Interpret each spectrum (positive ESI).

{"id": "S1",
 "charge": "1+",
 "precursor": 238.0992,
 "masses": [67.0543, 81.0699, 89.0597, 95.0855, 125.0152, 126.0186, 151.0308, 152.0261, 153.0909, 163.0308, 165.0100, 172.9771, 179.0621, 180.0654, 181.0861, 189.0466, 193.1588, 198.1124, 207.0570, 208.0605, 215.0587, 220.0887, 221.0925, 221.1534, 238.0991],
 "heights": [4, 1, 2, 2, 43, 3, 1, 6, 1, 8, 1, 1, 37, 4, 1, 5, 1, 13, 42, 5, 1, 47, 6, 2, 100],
 "label": ["C5H7+ (loss of C8H10ClNO)", "", "", "", "C7H6Cl+ chlorobenzyl", "", "", "C8H7ClN+ (loss of C5H10O)", "", "C10H8Cl+ (loss of C3H9NO)", "", "", "C11H12Cl+ (loss of C2H5NO)", "", "", "C12H10Cl+ (loss of CH7NO)", "", "", "C12H12ClO+ (loss of CH5N)", "", "", "C13H15ClN+ (loss of H2O)", "", "", "precursor"]}
Result: Likely Ketamine, CNC1(c2ccccc2Cl)CCCCC1=O (C13H16ClNO, [M+H]+). Class: Benzene and substituted derivatives. Confidence 0.82. Eluted at 4.2 min.
Chance of each structure for C13H16ClNO [M+H]+: Ketamine, CNC1(c2ccccc2Cl)CCCCC1=O 82%; 1-(2-Chloro-N-methylbenzimidoyl)cyclopentanol, CN=C(c1ccccc1Cl)C1(O)CCCC1 5%; 1-(2-chlorophenyl)-2-methyliminocyclohexan-1-ol, CN=C1CCCCC1(O)c1ccccc1Cl 4%; something else 9%

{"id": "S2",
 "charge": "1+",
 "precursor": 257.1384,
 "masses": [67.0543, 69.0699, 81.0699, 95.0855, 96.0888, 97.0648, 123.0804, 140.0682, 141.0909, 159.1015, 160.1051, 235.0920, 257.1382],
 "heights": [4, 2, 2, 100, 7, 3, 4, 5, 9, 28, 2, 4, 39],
 "label": ["C5H7+ (loss of C8H14O5)", "", "", "C7H11+ (loss of C6H10O5)", "", "", "", "", "C8H13O2+ (loss of C5H8O3)", "C8H15O3+ (loss of C5H6O2)", "", "", "precursor"]}
Result: Ion formula probably C13H21O5+. Confidence 0.72. Eluted at 4.2 min.

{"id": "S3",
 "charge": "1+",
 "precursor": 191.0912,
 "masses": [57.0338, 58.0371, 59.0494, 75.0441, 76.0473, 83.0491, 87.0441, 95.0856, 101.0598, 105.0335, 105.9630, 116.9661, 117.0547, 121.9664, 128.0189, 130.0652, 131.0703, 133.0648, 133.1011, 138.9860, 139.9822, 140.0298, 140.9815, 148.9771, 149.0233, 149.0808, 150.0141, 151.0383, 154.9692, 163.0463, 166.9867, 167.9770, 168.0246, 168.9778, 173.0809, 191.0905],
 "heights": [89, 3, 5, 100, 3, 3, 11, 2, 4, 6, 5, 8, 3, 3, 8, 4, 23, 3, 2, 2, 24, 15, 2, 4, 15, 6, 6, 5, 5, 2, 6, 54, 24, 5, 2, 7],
 "label": ["C3H5O+ (loss of C5H10O4)", "", "C3H7O+ (loss of C5H8O4)", "C3H7O2+ (loss of C5H8O3)", "", "", "C4H7O2+ (loss of C4H8O3)", "", "C5H9O2+ (loss of C3H6O3)", "C7H5O+ (loss of CH10O4)", "", "", "", "", "", "", "C6H11O3+ (loss of C2H4O2)", "", "", "", "", "", "", "", "", "C6H13O4+ (loss of C2H2O)", "", "", "", "", "", "", "", "", "", "precursor"]}
Result: Ion C8H15O5+, likely [M+H]+ of C8H14O5; structure open. Confidence 0.78. Eluted at 4.2 min.

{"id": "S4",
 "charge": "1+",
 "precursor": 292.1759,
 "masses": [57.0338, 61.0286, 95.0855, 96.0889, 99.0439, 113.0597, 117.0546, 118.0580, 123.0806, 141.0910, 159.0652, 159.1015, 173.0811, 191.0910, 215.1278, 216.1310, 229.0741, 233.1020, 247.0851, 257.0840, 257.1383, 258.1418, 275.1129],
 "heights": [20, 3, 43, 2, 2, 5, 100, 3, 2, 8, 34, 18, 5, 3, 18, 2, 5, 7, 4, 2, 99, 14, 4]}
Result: Precursor loses H2O + NH3 to 257.1383. Ranked ion formulas (unconfirmed): C13H26NO6+ 0.52. Assuming C13H26NO6+: fragment formulas: 257.1383 C13H21O5+, 233.1020 C10H17O6+, 215.1278 C11H19O4+, 173.0811 C8H13O4+, 159.1015 C8H15O3+, 159.0652 C7H11O4+, 141.0910 C8H13O2+, 117.0546 C5H9O3+, 113.0597 C6H9O2+, 95.0855 C7H11+, 57.0338 C3H5O+. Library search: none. Eluted at 4.2 min.

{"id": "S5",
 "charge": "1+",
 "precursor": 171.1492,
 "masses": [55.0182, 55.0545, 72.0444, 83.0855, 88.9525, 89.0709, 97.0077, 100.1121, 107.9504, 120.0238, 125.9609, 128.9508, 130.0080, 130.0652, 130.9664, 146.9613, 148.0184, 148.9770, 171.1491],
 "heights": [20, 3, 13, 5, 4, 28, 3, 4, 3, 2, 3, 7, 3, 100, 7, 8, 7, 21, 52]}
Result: Ion C9H19N2O+, likely [M+H]+ of C9H18N2O; structure open. Eluted at 4.3 min.

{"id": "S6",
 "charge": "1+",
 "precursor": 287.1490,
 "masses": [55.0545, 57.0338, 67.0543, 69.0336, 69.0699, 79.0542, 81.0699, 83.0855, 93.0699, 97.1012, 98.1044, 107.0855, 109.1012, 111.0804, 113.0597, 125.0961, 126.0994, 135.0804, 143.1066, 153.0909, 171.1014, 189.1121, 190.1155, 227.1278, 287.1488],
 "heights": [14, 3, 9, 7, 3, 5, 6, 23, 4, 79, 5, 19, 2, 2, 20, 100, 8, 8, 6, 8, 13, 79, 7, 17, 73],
 "label": ["C4H7+", "", "C5H7+", "C4H5O+", "", "C6H7+", "C6H9+", "C6H11+", "C7H9+ (loss of C7H14O6)", "C7H13+ (loss of C7H10O6)", "", "C8H11+ (loss of C6H12O6)", "", "", "C6H9O2+ (loss of C8H14O4)", "C8H13O+ (loss of C6H10O5)", "", "C9H11O+ (loss of C5H12O5)", "C8H15O2+ (loss of C6H8O4)", "C9H13O2+ (loss of C5H10O4)", "C9H15O3+ (loss of C5H8O3)", "C9H17O4+ (loss of C5H6O2)", "", "C12H19O4+ (loss of C2H4O2)", "precursor"]}
Result: Ion C14H23O6+, likely [M+H]+ of C14H22O6; structure open. Confidence 0.84. Eluted at 4.3 min.

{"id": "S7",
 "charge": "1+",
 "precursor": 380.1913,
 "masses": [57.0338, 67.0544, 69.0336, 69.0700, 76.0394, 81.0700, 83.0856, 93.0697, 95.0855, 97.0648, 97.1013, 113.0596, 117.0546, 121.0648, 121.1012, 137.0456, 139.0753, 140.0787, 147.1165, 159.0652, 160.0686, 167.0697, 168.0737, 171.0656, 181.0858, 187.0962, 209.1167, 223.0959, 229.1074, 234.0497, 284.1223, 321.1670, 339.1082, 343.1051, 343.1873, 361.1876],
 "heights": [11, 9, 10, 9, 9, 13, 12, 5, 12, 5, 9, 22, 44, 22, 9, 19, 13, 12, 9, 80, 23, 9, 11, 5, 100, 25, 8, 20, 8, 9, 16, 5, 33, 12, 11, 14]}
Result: Low-mass fragments fit 159.0652 C7H11O4+, 147.1165 C11H15+, 137.0456 C5H5N4O+, 121.1012 C9H13+, 121.0648 C8H9O+, 117.0546 C5H9O3+, 113.0596 C6H9O2+, 97.1013 C7H13+, 95.0855 C7H11+, 93.0697 C7H9+, 83.0856 C6H11+, 81.0700 C6H9+, 76.0394 C2H6NO2+, 69.0700 C5H9+, 69.0336 C4H5O+, 67.0544 C5H7+, 57.0338 C3H5O+. No confident formula. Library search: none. Eluted at 4.3 min.

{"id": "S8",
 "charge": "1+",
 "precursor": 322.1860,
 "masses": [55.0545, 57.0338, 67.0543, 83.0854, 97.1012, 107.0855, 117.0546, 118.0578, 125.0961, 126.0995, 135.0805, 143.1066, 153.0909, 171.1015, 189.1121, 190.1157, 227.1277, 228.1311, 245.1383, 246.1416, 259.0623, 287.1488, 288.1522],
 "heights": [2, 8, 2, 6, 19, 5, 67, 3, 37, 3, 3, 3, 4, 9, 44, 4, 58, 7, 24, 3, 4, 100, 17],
 "label": ["", "C3H5O+", "", "C6H11+", "C7H13+", "C8H11+", "C5H9O3+", "", "C8H13O+ (loss of C6H15NO6)", "", "", "", "C9H13O2+ (loss of C5H15NO5)", "C9H15O3+ (loss of C5H13NO4)", "C9H17O4+ (loss of C5H11NO3)", "", "C12H19O4+ (loss of C2H9NO3)", "", "C12H21O5+ (loss of C2H7NO2)", "", "", "C14H23O6+ (loss of H2O + NH3)", ""]}
Result: Ion formula probably C14H28NO7+. Eluted at 4.4 min.

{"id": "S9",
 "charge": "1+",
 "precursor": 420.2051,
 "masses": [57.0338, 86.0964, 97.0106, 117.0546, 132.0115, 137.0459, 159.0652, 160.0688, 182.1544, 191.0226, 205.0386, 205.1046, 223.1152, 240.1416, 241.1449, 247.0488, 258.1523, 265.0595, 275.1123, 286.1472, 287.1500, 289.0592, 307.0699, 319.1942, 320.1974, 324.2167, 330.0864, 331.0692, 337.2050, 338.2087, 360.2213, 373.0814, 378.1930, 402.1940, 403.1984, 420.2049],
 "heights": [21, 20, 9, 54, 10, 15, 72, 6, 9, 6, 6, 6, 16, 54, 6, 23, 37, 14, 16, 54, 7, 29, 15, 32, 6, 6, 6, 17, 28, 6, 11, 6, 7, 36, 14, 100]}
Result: Precursor loses H2O to 402.1940, C6H10O5 to 258.1523, C6H12O6 to 240.1416. Low-mass fragments fit 159.0652 C7H11O4+, 137.0459 C5H5N4O+, 117.0546 C5H9O3+, 86.0964 C5H12N+, 57.0338 C3H5O+. Possible markers: 86.0964 (leucine or isoleucine immonium). Ranked ion formulas (unconfirmed): C19H34NO7S+ 0.47. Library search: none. Eluted at 4.4 min.

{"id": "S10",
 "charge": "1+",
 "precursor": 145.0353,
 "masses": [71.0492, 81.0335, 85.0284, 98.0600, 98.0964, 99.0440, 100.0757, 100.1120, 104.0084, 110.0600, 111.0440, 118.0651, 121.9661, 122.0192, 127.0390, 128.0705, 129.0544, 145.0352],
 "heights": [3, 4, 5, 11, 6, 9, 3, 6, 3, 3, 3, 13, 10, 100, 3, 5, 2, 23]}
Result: Low-mass fragments fit 99.0440 C5H7O2+, 85.0284 C4H5O2+. No confident formula. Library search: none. Eluted at 4.4 min.

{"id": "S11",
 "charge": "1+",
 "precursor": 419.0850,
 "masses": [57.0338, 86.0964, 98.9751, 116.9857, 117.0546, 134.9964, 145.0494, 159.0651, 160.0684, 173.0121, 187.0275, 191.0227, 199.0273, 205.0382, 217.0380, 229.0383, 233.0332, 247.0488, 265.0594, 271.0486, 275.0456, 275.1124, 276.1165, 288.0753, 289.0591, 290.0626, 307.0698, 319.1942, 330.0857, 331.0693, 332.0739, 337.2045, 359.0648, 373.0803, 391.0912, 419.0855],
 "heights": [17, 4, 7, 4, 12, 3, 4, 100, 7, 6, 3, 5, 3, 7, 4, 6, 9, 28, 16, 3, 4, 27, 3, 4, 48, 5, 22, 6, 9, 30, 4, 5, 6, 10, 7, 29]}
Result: Low-mass fragments fit 159.0651 C7H11O4+, 117.0546 C5H9O3+, 57.0338 C3H5O+. Ranked ion formulas (unconfirmed): C18H21NaO8P+ 0.09. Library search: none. Eluted at 4.4 min.

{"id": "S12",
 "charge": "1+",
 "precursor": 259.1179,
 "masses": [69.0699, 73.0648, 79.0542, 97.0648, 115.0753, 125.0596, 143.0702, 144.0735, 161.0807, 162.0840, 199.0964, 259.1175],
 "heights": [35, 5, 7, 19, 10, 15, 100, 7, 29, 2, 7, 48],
 "label": ["C5H9+ (loss of C7H10O6)", "C4H9O+ (loss of C8H10O5)", "C6H7+ (loss of C6H12O6)", "C6H9O+ (loss of C6H10O5)", "C6H11O2+ (loss of C6H8O4)", "C7H9O2+ (loss of C5H10O4)", "C7H11O3+ (loss of C5H8O3)", "", "C7H13O4+ (loss of C5H6O2)", "", "C10H15O4+ (loss of C2H4O2)", "precursor"]}
Result: Ion C12H19O6+, likely [M+H]+ of C12H18O6; structure open. Confidence 0.82. Eluted at 4.4 min.

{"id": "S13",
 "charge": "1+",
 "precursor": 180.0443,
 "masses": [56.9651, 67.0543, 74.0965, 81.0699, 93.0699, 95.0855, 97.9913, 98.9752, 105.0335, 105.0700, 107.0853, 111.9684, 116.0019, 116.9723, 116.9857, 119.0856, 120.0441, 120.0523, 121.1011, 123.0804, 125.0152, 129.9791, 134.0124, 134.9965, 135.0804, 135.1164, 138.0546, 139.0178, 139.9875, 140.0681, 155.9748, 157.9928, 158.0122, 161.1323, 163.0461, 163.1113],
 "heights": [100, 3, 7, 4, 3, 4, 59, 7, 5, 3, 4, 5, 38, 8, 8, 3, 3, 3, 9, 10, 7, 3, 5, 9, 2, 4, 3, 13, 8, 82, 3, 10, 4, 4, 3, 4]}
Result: No confident formula. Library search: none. Eluted at 4.4 min.

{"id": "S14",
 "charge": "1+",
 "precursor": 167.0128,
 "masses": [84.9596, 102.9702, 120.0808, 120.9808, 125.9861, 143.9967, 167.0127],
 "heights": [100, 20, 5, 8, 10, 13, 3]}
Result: Likely inorganic or metal-containing ion. Confidence 0.80. Eluted at 4.5 min.

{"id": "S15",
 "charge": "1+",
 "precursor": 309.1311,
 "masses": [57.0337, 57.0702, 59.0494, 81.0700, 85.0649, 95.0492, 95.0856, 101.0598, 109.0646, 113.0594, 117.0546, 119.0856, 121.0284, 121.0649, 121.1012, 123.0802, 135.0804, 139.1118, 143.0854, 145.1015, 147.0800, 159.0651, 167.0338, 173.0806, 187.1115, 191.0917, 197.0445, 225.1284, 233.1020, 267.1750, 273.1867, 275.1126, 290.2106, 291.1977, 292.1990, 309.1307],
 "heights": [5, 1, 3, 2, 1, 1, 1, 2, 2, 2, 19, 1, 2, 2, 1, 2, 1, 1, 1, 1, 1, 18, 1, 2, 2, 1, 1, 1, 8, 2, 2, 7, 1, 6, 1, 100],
 "label": ["C3H5O+", "C4H9+", "C3H7O+", "C6H9+", "C5H9O+", "C6H7O+", "C7H11+", "C5H9O2+", "C7H9O+", "C6H9O2+ (loss of C8H13NaO4)", "C5H9O3+ (loss of C9H13NaO3)", "C9H11+ (loss of C5H11NaO6)", "C7H5O2+ (loss of C7H17NaO4)", "C8H9O+ (loss of C6H13NaO5)", "C9H13+ (loss of C5H9NaO6)", "C8H11O+ (loss of C6H11NaO5)", "C9H11O+ (loss of C5H11NaO5)", "C9H15O+ (loss of C5H7NaO5)", "C11H11+ (loss of C3H11NaO6)", "C11H13+ (loss of C3H9NaO6)", "C10H11O+ (loss of C4H11NaO5)", "C7H11O4+ (loss of C7H11NaO2)", "C8H7O4+ (loss of C6H15NaO2)", "C8H13O4+ (loss of C6H9NaO2)", "C13H15O+ (loss of CH7NaO5)", "C8H15O5+ (loss of C6H7NaO)", "C9H9O5+ (loss of C5H13NaO)", "", "C10H17O6+ (loss of C4H5Na)", "", "", "", "", "", "", "precursor"]}
Result: Ion formula probably C14H22NaO6+. The call may need more than this one scan. Confidence 0.69. Eluted at 4.5 min.

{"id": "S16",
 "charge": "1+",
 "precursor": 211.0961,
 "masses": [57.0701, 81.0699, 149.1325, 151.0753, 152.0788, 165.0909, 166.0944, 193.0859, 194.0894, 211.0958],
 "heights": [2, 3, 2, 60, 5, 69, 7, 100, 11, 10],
 "label": ["", "", "", "C9H11O2+ (loss of C2H4O2)", "", "C10H13O2+ (loss of CH2O2)", "", "C11H13O3+ (loss of H2O)", "", "precursor"]}
Result: [M+H]+ of C11H14O4; a weak lead is 3-(3,5-dimethoxyphenyl)propanoic acid, COc1cc(CCC(=O)O)cc(OC)c1 or something close to it. Class: Phenylpropanoic acids. Confidence 0.50. Eluted at 4.5 min.
Chance of each structure for C11H14O4 [M+H]+: 3-(3,5-dimethoxyphenyl)propanoic acid, COc1cc(CCC(=O)O)cc(OC)c1 38%; something else 62%

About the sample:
Organism: Baboon
Acquired on: Q Exactive
Study design: Untargeted LC-MS/MS profiling of baboon blood samples run in positive mode with a pooled QC.
Preparation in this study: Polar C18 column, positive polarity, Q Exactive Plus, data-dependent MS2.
Sample metadata: method: Polar C18, positive polarity, Q Exactive Plus, ddMS2; material: blood
Project: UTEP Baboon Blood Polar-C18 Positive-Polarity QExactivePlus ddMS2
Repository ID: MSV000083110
